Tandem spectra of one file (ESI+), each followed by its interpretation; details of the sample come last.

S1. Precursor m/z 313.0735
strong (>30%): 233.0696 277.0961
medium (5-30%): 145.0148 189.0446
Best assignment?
Mass differences fit HCl to 277.0961. Retention 335 s.

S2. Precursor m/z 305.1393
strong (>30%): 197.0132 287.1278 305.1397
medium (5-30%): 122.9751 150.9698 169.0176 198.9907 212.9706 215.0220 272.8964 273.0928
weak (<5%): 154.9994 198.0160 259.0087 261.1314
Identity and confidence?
Best ion formula, uncertain: C17H21O5+. Retention 336 s.

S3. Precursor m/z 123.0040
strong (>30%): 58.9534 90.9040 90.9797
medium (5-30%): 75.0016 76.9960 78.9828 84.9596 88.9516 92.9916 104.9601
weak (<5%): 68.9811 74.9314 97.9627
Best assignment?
Reads as inorganic or metal-containing ion. A better scan would help confirm this. Confidence 0.76. Retention 337 s.

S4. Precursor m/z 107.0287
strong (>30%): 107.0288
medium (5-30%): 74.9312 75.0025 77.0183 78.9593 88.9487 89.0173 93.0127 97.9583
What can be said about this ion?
Mass differences fit H2O to 89.0173, CH2O to 77.0183, CH4O to 75.0025. Retention 337 s.

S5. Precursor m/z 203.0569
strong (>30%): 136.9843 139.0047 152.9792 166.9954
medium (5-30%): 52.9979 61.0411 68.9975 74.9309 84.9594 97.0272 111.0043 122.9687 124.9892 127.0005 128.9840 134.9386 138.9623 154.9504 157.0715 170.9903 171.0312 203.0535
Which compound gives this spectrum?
Best ion formula, uncertain: C8H11O6+. This ion alone may not settle the call. Much of the strong signal is not assigned to this ion. Retention 338 s.

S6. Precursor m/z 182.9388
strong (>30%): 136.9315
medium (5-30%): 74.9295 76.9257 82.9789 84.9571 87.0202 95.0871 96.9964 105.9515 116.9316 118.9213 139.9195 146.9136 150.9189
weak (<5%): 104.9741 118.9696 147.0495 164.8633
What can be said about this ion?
Reads as inorganic or metal-containing ion. A better scan would help confirm this. Confidence 0.73. Retention 340 s.

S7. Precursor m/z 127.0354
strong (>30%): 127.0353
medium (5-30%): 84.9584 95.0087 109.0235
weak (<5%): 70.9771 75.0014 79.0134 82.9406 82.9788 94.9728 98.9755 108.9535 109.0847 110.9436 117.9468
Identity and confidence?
Mass differences fit H2O to 109.0235, CH4O to 95.0087. Retention 341 s.

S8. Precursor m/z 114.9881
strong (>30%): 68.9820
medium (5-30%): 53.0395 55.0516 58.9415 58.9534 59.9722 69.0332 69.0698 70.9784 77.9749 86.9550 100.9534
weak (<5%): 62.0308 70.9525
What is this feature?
Reads as inorganic or metal-containing ion. A better scan would help confirm this. Confidence 0.78. Retention 342 s.

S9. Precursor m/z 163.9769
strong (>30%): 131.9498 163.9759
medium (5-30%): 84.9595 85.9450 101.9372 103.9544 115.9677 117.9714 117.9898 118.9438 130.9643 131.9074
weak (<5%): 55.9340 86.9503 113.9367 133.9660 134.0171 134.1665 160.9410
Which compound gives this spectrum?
Reads as inorganic or metal-containing ion. Confidence 0.80. Retention 343 s.

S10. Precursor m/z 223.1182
strong (>30%): 73.0289 [C3H5O2+] 89.0606 [C4H9O2+]
medium (5-30%): 58.9609 133.0871 [C6H13O3+ (C3H6O3 lost)] 144.0480 186.9648
weak (<5%): 128.9461
Identity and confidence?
[M+H]+ of C9H18O6, probably 2-[2-[2-(2-hydroxyethoxy)ethoxy]ethoxy]ethyl formate, O=COCCOCCOCCOCCO. Class: Carboxylic acids and derivatives. Confidence 0.75. Retention 345 s.
Ranked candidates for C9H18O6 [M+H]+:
  2-[2-[2-(2-hydroxyethoxy)ethoxy]ethoxy]ethyl formate, O=COCCOCCOCCOCCO: 0.75
  something else: 0.25

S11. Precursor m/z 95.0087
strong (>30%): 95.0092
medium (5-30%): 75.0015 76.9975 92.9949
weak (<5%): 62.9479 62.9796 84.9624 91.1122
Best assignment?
Mass differences fit H2O to 76.9975, HF to 75.0015. Retention 348 s.

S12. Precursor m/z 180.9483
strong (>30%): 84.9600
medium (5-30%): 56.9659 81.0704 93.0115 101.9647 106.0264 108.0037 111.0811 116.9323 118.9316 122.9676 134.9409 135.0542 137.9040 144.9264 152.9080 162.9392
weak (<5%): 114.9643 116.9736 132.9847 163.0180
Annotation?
Reads as inorganic or metal-containing ion. Confidence 0.80. Retention 349 s.

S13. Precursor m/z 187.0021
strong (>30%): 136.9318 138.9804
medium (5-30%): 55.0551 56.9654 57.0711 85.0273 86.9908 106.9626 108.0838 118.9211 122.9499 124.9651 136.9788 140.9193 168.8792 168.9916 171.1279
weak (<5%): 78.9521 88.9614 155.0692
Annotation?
Reads as inorganic or metal-containing ion. A better scan would help confirm this. Confidence 0.77. Retention 350 s.

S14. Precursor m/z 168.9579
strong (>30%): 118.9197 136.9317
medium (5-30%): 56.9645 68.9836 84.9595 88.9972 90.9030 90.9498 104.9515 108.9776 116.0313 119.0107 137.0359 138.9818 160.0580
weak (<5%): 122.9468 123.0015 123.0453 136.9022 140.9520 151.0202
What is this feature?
Reads as inorganic or metal-containing ion. Confidence 0.80. Retention 350 s.

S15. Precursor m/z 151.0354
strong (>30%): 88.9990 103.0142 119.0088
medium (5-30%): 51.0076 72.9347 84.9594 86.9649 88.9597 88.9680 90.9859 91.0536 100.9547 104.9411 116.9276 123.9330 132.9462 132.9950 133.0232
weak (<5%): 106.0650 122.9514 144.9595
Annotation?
Ranked ion formulas (unconfirmed): C3H7N2O5+ (32% of fragment height). Top candidate: [M+H]+ of C3H6N2O5. Under C3H7N2O5+: fragments: 119.0088 C2H3N2O4+, 103.0142 C2H3N2O3+, 51.0076 H3O3+. Mass differences fit CH4O to 119.0088. Retention 352 s.

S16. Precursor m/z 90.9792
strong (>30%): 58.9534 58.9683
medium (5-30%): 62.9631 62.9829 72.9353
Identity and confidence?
Reads as inorganic or metal-containing ion. Confidence 0.80. Retention 356 s.

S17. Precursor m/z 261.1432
strong (>30%): 84.0442 [C4H6NO+] 86.0961 [C5H12N+]
medium (5-30%): 56.0479 90.9011 98.9746 127.0195 132.1012 [C6H14NO2+] 146.9559 164.9700 170.1137 178.9802 196.9400 198.1148 228.9355 229.1054 243.0840 244.1160
weak (<5%): 153.0036 222.9285 225.0209 242.9877
What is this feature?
Ion C11H21N2O5+, likely [M+H]+ of C11H20N2O5; structure open. A better scan would help confirm this. Confidence 0.71. Retention 358 s.
Ranked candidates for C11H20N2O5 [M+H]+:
  gamma-Glutamylleucine, CC(C)CC(NC(=O)CCC(N)C(=O)O)C(=O)O: 0.30
  gamma-Glu-Ile, CCC(C)C(NC(=O)CCC(N)C(=O)O)C(=O)O: 0.10
  2-[[(4S)-4-amino-4-carboxybutanoyl]amino]hexanoic acid, CCCCC(NC(=O)CCC(N)C(=O)O)C(=O)O: 0.05
  something else: 0.55

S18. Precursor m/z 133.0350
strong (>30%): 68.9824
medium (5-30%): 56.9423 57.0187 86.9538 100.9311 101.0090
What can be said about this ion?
Probably not a sample metabolite as such: magnesium adduct ion, MgC3H9O4+. Confidence 0.74. Retention 358 s.

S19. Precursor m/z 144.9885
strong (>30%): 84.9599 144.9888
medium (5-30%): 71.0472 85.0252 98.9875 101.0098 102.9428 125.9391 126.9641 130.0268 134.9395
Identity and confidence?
Reads as inorganic or metal-containing ion. Confidence 0.80. Retention 362 s.

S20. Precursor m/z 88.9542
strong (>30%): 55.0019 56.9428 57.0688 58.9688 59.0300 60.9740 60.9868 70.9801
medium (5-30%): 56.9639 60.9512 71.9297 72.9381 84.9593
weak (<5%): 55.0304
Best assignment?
Reads as inorganic or metal-containing ion. Confidence 0.80. Retention 362 s.

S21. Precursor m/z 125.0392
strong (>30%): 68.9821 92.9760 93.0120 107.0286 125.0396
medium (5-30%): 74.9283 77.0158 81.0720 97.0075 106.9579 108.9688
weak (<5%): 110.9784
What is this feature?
Probably not a sample metabolite as such: aluminium adduct ion, AlC2H10O4+. Confidence 0.79. Retention 363 s.

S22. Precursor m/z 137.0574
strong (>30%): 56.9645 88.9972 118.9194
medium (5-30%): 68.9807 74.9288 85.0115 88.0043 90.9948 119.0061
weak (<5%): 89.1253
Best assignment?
The ion is C6H10NaO2+. This ion alone may not settle the call. Much of the strong signal is not assigned to this ion. Retention 363 s.

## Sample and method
Source: Mus musculus
Mass spectrometer: 6545 Q-TOF LC/MS
Extract: chloroform-methanol-water (1:3:1)
Latitude and longitude as deposited: 40.00 N, 83.02 W
Material: bronchoalveolar lavage fluid
Treatment: ARDS, engineered EVs (IL10)
Health: ARDS
Data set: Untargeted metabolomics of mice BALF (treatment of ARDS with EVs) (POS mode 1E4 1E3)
Tags: BALF, Mouse, ARDS, lung inflammation, Extracellular vesicles
MassIVE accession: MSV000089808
